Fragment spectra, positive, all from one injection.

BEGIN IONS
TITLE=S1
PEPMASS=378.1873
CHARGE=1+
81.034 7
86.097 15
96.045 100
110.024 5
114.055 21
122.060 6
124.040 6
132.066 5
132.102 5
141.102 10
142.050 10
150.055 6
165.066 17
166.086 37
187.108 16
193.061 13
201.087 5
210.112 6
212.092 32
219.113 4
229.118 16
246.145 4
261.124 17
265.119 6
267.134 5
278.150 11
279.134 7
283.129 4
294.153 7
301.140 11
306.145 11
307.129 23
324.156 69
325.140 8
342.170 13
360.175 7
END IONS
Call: Mass differences fit 3 H2O to 324.156. Candidate ion formulas, none certain: C15H28N3O8+, score 0.77. The first would be C15H27N3O8 as [M+H]+. Under C15H28N3O8+: main product ions: 325.140 C15H21N2O6+, 324.156 C15H22N3O5+, 307.129 C15H19N2O5+, 306.145 C15H20N3O4+, 301.140 C13H21N2O6+, 279.134 C14H19N2O4+, 278.150 C14H20N3O3+, 267.134 C13H19N2O4+, 265.119 C13H17N2O4+, 261.124 C14H17N2O3+, 229.118 C10H17N2O4+, 212.092 C10H14NO4+, 210.112 C11H16NO3+, 201.087 C8H13N2O4+, 193.061 C9H9N2O3+, 187.108 C8H15N2O3+, 166.086 C9H12NO2+, 165.066 C8H9N2O2+, 150.055 C8H8NO2+, 142.050 C6H8NO3+, 141.102 C7H13N2O+, 132.102 C6H14NO2+, 132.066 C5H10NO3+, 124.040 C6H6NO2+, 122.060 C7H8NO+, 114.055 C5H8NO2+, 110.024 C5H4NO2+, 96.045 C5H6NO+, 86.097 C5H12N+, 81.034 C5H5O+. tR 1.6 min.

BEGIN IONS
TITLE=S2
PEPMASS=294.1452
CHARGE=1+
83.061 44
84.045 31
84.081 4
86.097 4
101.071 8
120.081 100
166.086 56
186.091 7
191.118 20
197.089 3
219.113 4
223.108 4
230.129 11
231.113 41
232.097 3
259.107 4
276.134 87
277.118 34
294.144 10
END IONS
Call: Tentatively Gln-Phe, NC(=O)CCC(N)C(=O)NC(Cc1ccccc1)C(=O)O or a related isomer (C14H19N3O4, [M+H]+). Confidence 0.68. tR 1.6 min.
Assigned peaks: 83.061 C4H7N2+; 84.045 C4H6NO+; 86.097 C5H12N+; 101.071 C4H9N2O+; 120.081 C8H10N+; 166.086 C9H12NO2+; 186.091 C12H12NO+; 191.118 C11H15N2O+; 223.108 C11H15N2O3+ (loss of C3H5NO); 230.129 C13H16N3O+ (loss of CH2O2 + H2O); 231.113 C13H15N2O2+ (loss of CH5NO2); 276.134 C14H18N3O3+ (loss of H2O); 277.118 C14H17N2O4+ (loss of NH3); 294.144 C14H20N3O4+ precursor
Possible structures for C14H19N3O4 [M+H]+ (probability): 0.68 Gln-Phe, NC(=O)CCC(N)C(=O)NC(Cc1ccccc1)C(=O)O; 0.32 something else

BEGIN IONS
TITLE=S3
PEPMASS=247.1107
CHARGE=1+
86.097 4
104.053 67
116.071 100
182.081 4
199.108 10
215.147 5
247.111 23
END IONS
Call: Likely Methionylproline, CSCCC(N)C(=O)N1CCCC1C(=O)O or a close isomer (C10H18N2O3S, [M+H]+). Confidence 0.71. tR 1.5 min.
Assigned peaks: 86.097 C5H12N+; 104.053 C4H10NS+; 116.071 C5H10NO2+; 199.108 C9H15N2O3+ (loss of CH4S); 247.111 C10H19N2O3S+ precursor
Possible structures for C10H18N2O3S [M+H]+ (probability): 0.71 Methionylproline, CSCCC(N)C(=O)N1CCCC1C(=O)O; 0.29 something else

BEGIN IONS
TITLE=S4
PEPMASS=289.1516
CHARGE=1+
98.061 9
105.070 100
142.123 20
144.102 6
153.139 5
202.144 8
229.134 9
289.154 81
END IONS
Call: Fragments with one fitting formula: 105.070 C8H9+, 98.061 C5H8NO+. tR 1.6 min.

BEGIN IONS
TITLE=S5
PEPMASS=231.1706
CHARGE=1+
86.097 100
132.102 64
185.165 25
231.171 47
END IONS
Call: C11H23N2O3+; most likely C11H22N2O3 as [M+H]+. No structure assigned. Confidence 0.99. tR 1.4 min.
Assigned peaks: 86.097 C5H12N+; 132.102 C6H14NO2+ (loss of C5H9NO); 185.165 C10H21N2O+ (loss of CH2O2); 231.171 C11H23N2O3+ precursor
Possible structures for C11H22N2O3 [M+H]+ (probability): 0.25 Valylleucine, CC(C)CC(NC(=O)C(N)C(C)C)C(=O)O; 0.11 ValylIsoleucine, CCC(C)C(NC(=O)C(N)C(C)C)C(=O)O; 0.04 Leucylvaline, CC(C)CC(N)C(=O)NC(C(=O)O)C(C)C; 0.60 something else

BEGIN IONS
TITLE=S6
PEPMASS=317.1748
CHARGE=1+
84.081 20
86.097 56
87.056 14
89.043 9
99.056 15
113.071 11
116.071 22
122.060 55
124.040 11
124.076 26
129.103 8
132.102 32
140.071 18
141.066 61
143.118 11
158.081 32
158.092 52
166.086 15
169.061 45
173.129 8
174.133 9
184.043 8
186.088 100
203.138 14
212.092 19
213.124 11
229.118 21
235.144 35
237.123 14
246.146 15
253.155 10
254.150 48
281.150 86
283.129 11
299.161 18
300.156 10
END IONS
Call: Fragments with one fitting formula: 158.092 C6H12N3O2+, 141.066 C6H9N2O2+, 140.071 C7H10NO2+, 129.103 C6H13N2O+, 124.076 C7H10NO+, 124.040 C6H6NO2+, 122.060 C7H8NO+, 116.071 C5H10NO2+, 113.071 C5H9N2O+, 99.056 C4H7N2O+, 87.056 C3H7N2O+, 86.097 C5H12N+, 84.081 C5H10N+. tR 1.4 min.

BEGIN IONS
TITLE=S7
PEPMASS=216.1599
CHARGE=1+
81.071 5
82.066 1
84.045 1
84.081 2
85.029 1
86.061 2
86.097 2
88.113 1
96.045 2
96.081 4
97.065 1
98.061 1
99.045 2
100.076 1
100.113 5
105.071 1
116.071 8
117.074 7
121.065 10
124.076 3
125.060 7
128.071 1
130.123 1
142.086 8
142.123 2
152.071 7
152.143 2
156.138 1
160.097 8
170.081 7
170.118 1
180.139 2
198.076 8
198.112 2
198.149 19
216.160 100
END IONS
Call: C11H22NO3+; most likely C11H21NO3 as [M+H]+. No structure assigned. Confidence 0.72. tR 1.3 min.
Assigned peaks: 81.071 C6H9+; 82.066 C5H8N+; 84.045 C4H6NO+; 84.081 C5H10N+; 85.029 C4H5O2+; 86.061 C4H8NO+; 86.097 C5H12N+; 88.113 C5H14N+; 96.045 C5H6NO+; 96.081 C6H10N+; 97.065 C6H9O+; 98.061 C5H8NO+; 99.045 C5H7O2+; 100.076 C5H10NO+; 100.113 C6H14N+; 105.071 C8H9+; 116.071 C5H10NO2+; 121.065 C8H9O+ (loss of C3H13NO2); 128.071 C6H10NO2+ (loss of C5H12O); 130.123 C7H16NO+ (loss of C4H6O2); 142.086 C7H12NO2+ (loss of C4H10O); 142.123 C8H16NO+ (loss of C3H6O2); 152.143 C10H18N+ (loss of CH2O2 + H2O); 156.138 C9H18NO+ (loss of C2H4O2); 160.097 C7H14NO3+ (loss of C4H8); 170.118 C9H16NO2+ (loss of C2H6O); 180.139 C11H18NO+ (loss of 2 H2O); 198.149 C11H20NO2+ (loss of H2O); 216.160 C11H22NO3+ precursor

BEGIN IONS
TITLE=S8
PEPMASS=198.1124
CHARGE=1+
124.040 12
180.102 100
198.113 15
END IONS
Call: C10H16NO3+; most likely C10H15NO3 as [M+H]+. No structure assigned. Confidence 0.82. tR 1.7 min.
Assigned peaks: 124.040 C6H6NO2+ (loss of C4H10O); 180.102 C10H14NO2+ (loss of H2O); 198.113 C10H16NO3+ precursor
Possible structures for C10H15NO3 [M+H]+ (probability): 0.07 Desglymidodrine, COc1ccc(OC)c(C(O)CN)c1; 0.04 2-(butan-2-yl)-5-(hydroxymethyl)pyridine-3,4-diol, CCC(C)c1ncc(CO)c(O)c1O; 0.04 Dioxifedrine, CNC(C)C(O)c1ccc(O)c(O)c1; 0.85 something else

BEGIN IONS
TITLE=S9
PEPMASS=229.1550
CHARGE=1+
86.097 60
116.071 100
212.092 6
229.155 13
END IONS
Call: Tentatively H-Ile-Pro-OH, CCC(C)C(N)C(=O)N1CCCC1C(=O)O or a related isomer (C11H20N2O3, [M+H]+). Likely class: Carboxylic acids and derivatives. Confidence 0.60. tR 1.6 min.
Assigned peaks: 86.097 C5H12N+; 116.071 C5H10NO2+; 229.155 C11H21N2O3+ precursor
Possible structures for C11H20N2O3 [M+H]+ (probability): 0.37 H-Ile-Pro-OH, CCC(C)C(N)C(=O)N1CCCC1C(=O)O; 0.08 Leucylproline, CC(C)CC(N)C(=O)N1CCCC1C(=O)O; 0.55 something else

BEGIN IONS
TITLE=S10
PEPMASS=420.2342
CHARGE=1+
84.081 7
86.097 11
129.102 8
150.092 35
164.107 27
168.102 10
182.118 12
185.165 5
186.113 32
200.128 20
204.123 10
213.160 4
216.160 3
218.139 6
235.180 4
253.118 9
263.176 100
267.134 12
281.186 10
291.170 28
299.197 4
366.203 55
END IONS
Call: Best ion formula, uncertain: C18H34N3O8+. Another ion of the same compound would help confirm this. Confidence 0.54. tR 1.7 min.
Assigned peaks: 84.081 C5H10N+; 86.097 C5H12N+; 129.102 C6H13N2O+; 150.092 C9H12NO+; 164.107 C10H14NO+; 168.102 C9H14NO2+; 182.118 C10H16NO2+; 185.165 C10H21N2O+; 186.113 C9H16NO3+; 200.128 C10H18NO3+; 204.123 C9H18NO4+; 218.139 C10H20NO4+; 263.176 C15H23N2O2+; 281.186 C15H25N2O3+; 291.170 C16H23N2O3+; 366.203 C18H28N3O5+ (loss of 3 H2O)

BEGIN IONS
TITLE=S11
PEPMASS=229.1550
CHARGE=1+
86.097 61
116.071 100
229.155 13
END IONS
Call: C11H21N2O3+; most likely C11H20N2O3 as [M+H]+. No structure assigned. Confidence 0.99. tR 1.7 min.
Assigned peaks: 86.097 C5H12N+; 116.071 C5H10NO2+; 229.155 C11H21N2O3+ precursor
Possible structures for C11H20N2O3 [M+H]+ (probability): 0.29 H-Ile-Pro-OH, CCC(C)C(N)C(=O)N1CCCC1C(=O)O; 0.17 Leucylproline, CC(C)CC(N)C(=O)N1CCCC1C(=O)O; 0.54 something else

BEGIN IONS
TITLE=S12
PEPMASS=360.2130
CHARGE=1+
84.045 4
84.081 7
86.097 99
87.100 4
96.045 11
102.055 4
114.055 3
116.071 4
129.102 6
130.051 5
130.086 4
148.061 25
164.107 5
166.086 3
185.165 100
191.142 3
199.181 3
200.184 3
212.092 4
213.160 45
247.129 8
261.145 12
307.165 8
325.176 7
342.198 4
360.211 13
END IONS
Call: Tentatively Ile-Val-Glu, CCC(C)C(N)C(=O)NC(C(=O)NC(CCC(=O)O)C(=O)O)C(C)C or a related isomer (C16H29N3O6, [M+H]+). Confidence 0.51. tR 1.7 min.
Assigned peaks: 84.045 C4H6NO+; 84.081 C5H10N+; 86.097 C5H12N+; 96.045 C5H6NO+; 102.055 C4H8NO2+; 116.071 C5H10NO2+; 129.102 C6H13N2O+; 130.051 C5H8NO3+; 148.061 C5H10NO4+; 164.107 C10H14NO+; 185.165 C10H21N2O+; 213.160 C11H21N2O2+; 247.129 C10H19N2O5+; 261.145 C11H21N2O5+ (loss of C5H9NO); 307.165 C16H23N2O4+ (loss of 2 H2O + NH3); 325.176 C16H25N2O5+ (loss of H2O + NH3); 360.211 C16H30N3O6+ precursor
Possible structures for C16H29N3O6 [M+H]+ (probability): 0.18 Leu-Val-Glu, CC(C)CC(N)C(=O)NC(C(=O)NC(CCC(=O)O)C(=O)O)C(C)C; 0.09 Ile-Val-Glu, CCC(C)C(N)C(=O)NC(C(=O)NC(CCC(=O)O)C(=O)O)C(C)C; 0.04 Val-Leu-Glu, CC(C)CC(NC(=O)C(N)C(C)C)C(=O)NC(CCC(=O)O)C(=O)O; 0.69 something else

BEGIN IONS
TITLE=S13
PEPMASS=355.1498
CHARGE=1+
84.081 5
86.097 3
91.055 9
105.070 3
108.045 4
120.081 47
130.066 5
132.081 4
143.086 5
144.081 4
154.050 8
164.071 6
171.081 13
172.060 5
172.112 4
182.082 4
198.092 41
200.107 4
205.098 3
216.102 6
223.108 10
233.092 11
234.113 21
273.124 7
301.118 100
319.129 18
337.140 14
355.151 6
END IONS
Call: C16H23N2O7+; most likely C16H22N2O7 as [M+H]+. No structure assigned. Confidence 0.87. tR 1.7 min.
Assigned peaks: 84.081 C5H10N+; 91.055 C7H7+; 108.045 C6H6NO+; 120.081 C8H10N+; 130.066 C9H8N+; 132.081 C9H10N+; 143.086 C11H11+; 144.081 C10H10N+; 154.050 C7H8NO3+; 164.071 C9H10NO2+; 171.081 C12H11O+; 172.060 C7H10NO4+; 198.092 C13H12NO+; 200.107 C13H14NO+; 216.102 C13H14NO2+; 223.108 C11H15N2O3+; 233.092 C12H13N2O3+; 234.113 C13H16NO3+; 273.124 C15H17N2O3+ (loss of CH6O4); 301.118 C16H17N2O4+ (loss of 3 H2O); 319.129 C16H19N2O5+ (loss of 2 H2O); 337.140 C16H21N2O6+ (loss of H2O); 355.151 C16H23N2O7+ precursor

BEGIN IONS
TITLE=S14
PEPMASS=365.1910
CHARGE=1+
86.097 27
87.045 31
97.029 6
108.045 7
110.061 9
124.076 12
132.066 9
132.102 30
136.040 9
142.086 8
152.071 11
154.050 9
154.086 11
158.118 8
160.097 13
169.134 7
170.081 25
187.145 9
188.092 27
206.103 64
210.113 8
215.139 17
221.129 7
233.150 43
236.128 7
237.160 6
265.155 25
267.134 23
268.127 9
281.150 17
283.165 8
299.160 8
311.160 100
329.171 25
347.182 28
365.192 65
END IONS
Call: C15H29N2O8+; most likely C15H28N2O8 as [M+H]+. No structure assigned. Confidence 0.74. tR 1.6 min.
Assigned peaks: 86.097 C5H12N+; 87.045 C4H7O2+; 97.029 C5H5O2+; 108.045 C6H6NO+; 110.061 C6H8NO+; 124.076 C7H10NO+; 132.066 C5H10NO3+; 132.102 C6H14NO2+; 136.040 C7H6NO2+; 142.086 C7H12NO2+; 152.071 C8H10NO2+; 154.050 C7H8NO3+; 154.086 C8H12NO2+; 158.118 C8H16NO2+; 160.097 C7H14NO3+; 169.134 C9H17N2O+; 170.081 C8H12NO3+; 187.145 C9H19N2O2+; 188.092 C8H14NO4+; 206.103 C8H16NO5+; 215.139 C10H19N2O3+; 221.129 C12H17N2O2+; 233.150 C10H21N2O4+; 236.128 C13H18NO3+; 237.160 C13H21N2O2+; 265.155 C14H21N2O3+; 267.134 C13H19N2O4+ (loss of C2H10O4); 281.150 C14H21N2O4+ (loss of CH8O4); 283.165 C14H23N2O4+ (loss of CH6O4); 299.160 C14H23N2O5+ (loss of CH6O3); 311.160 C15H23N2O5+ (loss of 3 H2O); 329.171 C15H25N2O6+ (loss of 2 H2O); 347.182 C15H27N2O7+ (loss of H2O); 365.192 C15H29N2O8+ precursor

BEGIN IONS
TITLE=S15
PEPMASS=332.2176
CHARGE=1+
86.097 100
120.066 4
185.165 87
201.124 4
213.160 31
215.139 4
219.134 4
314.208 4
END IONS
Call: Tentatively Leu-Val-Thr, CC(C)CC(N)C(=O)NC(C(=O)NC(C(=O)O)C(C)O)C(C)C or a related isomer (C15H29N3O5, [M+H]+). Confidence 0.51. tR 1.6 min.
Assigned peaks: 86.097 C5H12N+; 185.165 C10H21N2O+; 201.124 C9H17N2O3+; 213.160 C11H21N2O2+; 314.208 C15H28N3O4+ (loss of H2O)
Possible structures for C15H29N3O5 [M+H]+ (probability): 0.09 Leu-Val-Thr, CC(C)CC(N)C(=O)NC(C(=O)NC(C(=O)O)C(C)O)C(C)C; 0.05 Val-Leu-Thr, CC(C)CC(NC(=O)C(N)C(C)C)C(=O)NC(C(=O)O)C(C)O; 0.04 Ile-Val-Thr, CCC(C)C(N)C(=O)NC(C(=O)NC(C(=O)O)C(C)O)C(C)C; 0.82 something else

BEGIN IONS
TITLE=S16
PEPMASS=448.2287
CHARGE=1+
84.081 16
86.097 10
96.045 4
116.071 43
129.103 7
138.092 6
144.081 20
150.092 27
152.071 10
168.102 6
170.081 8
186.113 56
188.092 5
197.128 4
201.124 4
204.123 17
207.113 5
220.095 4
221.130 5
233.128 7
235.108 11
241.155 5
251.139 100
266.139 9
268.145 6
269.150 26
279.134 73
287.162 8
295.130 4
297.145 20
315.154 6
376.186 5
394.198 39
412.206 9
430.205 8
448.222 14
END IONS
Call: Mass differences fit 3 H2O to 394.198. Fragments with one fitting formula: 152.071 C8H10NO2+, 150.092 C9H12NO+, 144.081 C10H10N+, 138.092 C8H12NO+, 129.103 C6H13N2O+, 116.071 C5H10NO2+, 86.097 C5H12N+, 84.081 C5H10N+. tR 1.7 min.

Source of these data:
Organism or sample type: Mus musculus
Mass spectrometer: Q Exactive
Study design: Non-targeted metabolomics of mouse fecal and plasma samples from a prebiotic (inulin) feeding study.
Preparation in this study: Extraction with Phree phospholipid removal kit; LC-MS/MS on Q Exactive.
Material: feces
Extract: Phree phospholipid removal kit
Treatment: inulin prebiotic
Project: Plasma and Fecal Samples
MassIVE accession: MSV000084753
